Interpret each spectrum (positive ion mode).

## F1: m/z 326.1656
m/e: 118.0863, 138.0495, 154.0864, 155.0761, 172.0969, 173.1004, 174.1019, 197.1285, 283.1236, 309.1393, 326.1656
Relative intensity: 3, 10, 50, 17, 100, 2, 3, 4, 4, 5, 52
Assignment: No confident formula. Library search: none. Retention 68 s.

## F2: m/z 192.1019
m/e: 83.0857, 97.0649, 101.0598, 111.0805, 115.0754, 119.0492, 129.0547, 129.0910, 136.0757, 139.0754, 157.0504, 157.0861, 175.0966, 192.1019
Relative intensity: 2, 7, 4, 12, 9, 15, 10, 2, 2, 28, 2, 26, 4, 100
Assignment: Ion formula probably C11H14NO2+. Retention 69 s.
Peak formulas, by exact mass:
- 83.0857: C6H11+
- 97.0649: C6H9O+ loss of C5H5NO
- 101.0598: C5H9O2+ loss of C6H5N
- 111.0805: C7H11O+ loss of C4H3NO
- 115.0754: C6H11O2+ loss of C5H3N
- 119.0492: C8H7O+ loss of C3H7NO
- 136.0757: C8H10NO+ loss of C3H4O
- 139.0754: C8H11O2+ loss of C3H3N
- 192.1019: precursor

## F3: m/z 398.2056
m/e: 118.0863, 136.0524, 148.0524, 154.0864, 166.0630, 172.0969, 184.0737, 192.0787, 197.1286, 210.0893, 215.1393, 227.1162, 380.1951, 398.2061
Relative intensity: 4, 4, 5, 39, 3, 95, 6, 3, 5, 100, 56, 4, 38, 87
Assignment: Precursor loses H2O to 380.1951. By mass alone: 172.0969 C8H14NO3+, 154.0864 C8H12NO2+. Ranked ion formulas (unconfirmed): C20H29N3NaO4+ 0.17. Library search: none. Retention 70 s.

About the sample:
Source given for the study: environmental samples
Mass spectrometer: Q Exactive
Study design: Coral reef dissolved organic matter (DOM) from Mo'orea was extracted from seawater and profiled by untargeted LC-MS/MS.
Method: Q Exactive LC-MS/MS, PPL extract
Setting: coral reef, Mo'orea
Material: seawater DOM (PPL extract)
Project: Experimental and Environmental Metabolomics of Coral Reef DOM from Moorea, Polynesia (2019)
